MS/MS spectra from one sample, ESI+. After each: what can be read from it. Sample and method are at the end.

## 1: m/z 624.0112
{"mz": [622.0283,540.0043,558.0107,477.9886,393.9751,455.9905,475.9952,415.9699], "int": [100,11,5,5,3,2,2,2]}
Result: Likely inorganic or metal-containing ion. This scan alone may not settle the call. Retention 5 s.

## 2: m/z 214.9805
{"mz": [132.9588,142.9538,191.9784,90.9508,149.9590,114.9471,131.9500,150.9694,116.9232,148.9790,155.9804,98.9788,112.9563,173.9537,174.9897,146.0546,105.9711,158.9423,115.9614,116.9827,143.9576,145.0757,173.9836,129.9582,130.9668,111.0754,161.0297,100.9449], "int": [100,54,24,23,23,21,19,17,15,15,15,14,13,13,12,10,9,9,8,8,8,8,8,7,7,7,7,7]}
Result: Likely inorganic or metal-containing ion. This scan alone may not settle the call. Retention 7 s.

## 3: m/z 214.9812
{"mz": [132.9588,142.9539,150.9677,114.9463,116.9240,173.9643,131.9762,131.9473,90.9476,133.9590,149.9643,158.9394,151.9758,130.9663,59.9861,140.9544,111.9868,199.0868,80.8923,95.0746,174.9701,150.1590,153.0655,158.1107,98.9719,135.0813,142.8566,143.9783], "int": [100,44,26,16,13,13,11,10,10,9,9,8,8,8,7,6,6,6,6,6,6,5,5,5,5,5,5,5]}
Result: Likely inorganic or metal-containing ion. Retention 9 s.

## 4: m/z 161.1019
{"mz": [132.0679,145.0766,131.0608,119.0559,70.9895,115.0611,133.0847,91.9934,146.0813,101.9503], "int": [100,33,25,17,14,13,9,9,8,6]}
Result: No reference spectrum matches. Formula: undetermined. Losses from the precursor: C3H6 to 119.0559, C2H6O to 115.0611. Retention 22 s.

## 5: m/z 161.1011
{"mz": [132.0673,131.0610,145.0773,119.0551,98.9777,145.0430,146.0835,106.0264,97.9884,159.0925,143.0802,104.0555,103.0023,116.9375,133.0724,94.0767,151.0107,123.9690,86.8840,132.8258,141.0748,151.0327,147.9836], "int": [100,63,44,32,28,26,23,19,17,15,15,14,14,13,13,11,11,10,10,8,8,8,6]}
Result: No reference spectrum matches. Formula: undetermined. Losses from the precursor: C3H6 to 119.0551. Retention 61 s.

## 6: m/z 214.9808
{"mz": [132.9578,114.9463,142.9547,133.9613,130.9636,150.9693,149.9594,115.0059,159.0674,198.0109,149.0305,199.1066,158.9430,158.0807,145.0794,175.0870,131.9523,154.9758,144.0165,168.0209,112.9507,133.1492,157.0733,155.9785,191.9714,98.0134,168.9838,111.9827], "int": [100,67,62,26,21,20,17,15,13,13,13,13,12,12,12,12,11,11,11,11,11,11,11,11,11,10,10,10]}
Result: Likely inorganic or metal-containing ion. This scan alone may not settle the call. Retention 83 s.

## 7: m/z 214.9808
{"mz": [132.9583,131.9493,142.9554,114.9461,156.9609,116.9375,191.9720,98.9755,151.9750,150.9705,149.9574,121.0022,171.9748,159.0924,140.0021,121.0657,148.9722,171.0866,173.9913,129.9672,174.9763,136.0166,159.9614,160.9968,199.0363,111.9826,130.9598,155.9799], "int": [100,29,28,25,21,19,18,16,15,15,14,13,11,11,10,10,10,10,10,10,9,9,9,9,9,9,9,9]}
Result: Likely inorganic or metal-containing ion. This scan alone may not settle the call. Retention 84 s.

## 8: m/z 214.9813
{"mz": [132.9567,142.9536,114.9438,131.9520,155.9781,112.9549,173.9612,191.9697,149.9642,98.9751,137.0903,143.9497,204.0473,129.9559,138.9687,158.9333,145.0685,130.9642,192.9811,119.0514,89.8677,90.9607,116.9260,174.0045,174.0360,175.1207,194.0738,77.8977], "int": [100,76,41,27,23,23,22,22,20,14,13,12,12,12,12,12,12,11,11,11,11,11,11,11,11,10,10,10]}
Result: Likely inorganic or metal-containing ion. This scan alone may not settle the call. Retention 85 s.

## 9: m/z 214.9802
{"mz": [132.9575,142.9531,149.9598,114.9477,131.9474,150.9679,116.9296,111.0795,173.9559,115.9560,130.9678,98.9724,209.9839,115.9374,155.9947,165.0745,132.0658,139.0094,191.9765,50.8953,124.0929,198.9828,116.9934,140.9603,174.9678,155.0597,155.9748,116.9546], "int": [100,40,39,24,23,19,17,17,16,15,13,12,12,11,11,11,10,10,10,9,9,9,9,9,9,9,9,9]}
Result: Likely inorganic or metal-containing ion. This scan alone may not settle the call. Retention 90 s.

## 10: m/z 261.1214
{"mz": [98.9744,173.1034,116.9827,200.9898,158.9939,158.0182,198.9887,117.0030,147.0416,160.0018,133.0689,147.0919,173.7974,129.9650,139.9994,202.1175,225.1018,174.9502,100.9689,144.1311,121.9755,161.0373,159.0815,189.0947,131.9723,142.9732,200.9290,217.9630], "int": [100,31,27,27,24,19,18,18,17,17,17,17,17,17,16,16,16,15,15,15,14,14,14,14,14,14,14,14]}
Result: Tentative composition C14H17N2O3+. This scan alone may not settle the call. Retention 95 s.

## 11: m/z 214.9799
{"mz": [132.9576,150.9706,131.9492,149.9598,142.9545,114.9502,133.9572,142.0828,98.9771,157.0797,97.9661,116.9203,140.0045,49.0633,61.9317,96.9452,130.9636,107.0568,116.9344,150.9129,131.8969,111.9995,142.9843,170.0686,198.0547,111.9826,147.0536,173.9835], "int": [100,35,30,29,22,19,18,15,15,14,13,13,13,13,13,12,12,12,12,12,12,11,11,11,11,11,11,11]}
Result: Likely inorganic or metal-containing ion. This scan alone may not settle the call. Retention 99 s.

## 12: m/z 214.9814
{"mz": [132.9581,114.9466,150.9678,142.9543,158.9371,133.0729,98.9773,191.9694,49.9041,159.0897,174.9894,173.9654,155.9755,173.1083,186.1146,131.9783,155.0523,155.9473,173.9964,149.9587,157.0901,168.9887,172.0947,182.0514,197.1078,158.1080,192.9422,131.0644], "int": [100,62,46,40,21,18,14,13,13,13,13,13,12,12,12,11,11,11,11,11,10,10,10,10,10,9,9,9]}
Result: Likely inorganic or metal-containing ion. This scan alone may not settle the call. Retention 109 s.

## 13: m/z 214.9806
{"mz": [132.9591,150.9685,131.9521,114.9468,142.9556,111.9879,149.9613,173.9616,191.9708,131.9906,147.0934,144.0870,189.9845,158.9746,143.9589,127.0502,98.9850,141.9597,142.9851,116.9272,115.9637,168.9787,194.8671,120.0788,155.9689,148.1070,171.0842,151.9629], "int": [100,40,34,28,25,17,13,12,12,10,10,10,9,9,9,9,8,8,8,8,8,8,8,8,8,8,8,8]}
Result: Likely inorganic or metal-containing ion. This scan alone may not settle the call. Retention 120 s.

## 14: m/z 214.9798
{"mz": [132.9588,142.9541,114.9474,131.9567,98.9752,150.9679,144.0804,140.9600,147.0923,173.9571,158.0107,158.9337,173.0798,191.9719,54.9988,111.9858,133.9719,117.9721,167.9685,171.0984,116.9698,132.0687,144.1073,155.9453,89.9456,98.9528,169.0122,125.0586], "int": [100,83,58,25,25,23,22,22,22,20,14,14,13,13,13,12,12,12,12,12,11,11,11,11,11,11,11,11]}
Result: Likely inorganic or metal-containing ion. This scan alone may not settle the call. Retention 121 s.

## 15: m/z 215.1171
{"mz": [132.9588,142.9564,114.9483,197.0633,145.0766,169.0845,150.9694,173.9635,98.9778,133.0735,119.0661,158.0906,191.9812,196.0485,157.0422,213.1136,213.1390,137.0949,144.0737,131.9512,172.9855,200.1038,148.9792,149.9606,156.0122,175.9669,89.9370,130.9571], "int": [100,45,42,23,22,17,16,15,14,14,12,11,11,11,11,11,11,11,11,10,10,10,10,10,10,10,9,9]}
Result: Tentative composition C13H15N2O+. Another ion of the same compound would help confirm this. Much of the strong signal is not assigned to this ion. Retention 166 s.

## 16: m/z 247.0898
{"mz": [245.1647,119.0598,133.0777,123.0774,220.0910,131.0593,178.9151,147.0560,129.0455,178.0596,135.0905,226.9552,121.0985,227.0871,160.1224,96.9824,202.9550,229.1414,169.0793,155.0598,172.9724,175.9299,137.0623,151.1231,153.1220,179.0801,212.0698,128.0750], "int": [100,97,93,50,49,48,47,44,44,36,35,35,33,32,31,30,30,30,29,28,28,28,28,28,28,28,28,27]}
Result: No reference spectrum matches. Formula: undetermined. Retention 226 s.

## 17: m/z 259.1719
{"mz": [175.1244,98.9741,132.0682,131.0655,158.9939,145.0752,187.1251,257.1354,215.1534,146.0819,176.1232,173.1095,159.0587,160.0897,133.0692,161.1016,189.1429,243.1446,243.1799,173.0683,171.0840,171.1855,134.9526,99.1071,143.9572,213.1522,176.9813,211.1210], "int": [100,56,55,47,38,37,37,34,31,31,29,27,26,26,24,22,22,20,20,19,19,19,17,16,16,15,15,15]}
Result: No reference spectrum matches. Formula: undetermined. Retention 226 s.

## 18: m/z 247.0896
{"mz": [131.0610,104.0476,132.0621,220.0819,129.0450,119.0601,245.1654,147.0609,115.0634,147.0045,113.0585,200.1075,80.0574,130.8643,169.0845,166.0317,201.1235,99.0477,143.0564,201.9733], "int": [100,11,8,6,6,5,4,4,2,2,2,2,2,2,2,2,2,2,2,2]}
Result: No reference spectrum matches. Ranked ion formulas (unconfirmed): C10H13F2N2O3+, score 0.13. Retention 227 s.

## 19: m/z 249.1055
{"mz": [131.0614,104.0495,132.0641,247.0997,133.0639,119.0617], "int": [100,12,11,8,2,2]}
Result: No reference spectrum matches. Ranked ion formulas (unconfirmed): C9H17N2O6+, score 0.34. Retention 228 s.

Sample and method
Instrument: impact
Extract: aerosol headspace collection
Material: sea spray aerosol
Method: injection 10 uL
Study: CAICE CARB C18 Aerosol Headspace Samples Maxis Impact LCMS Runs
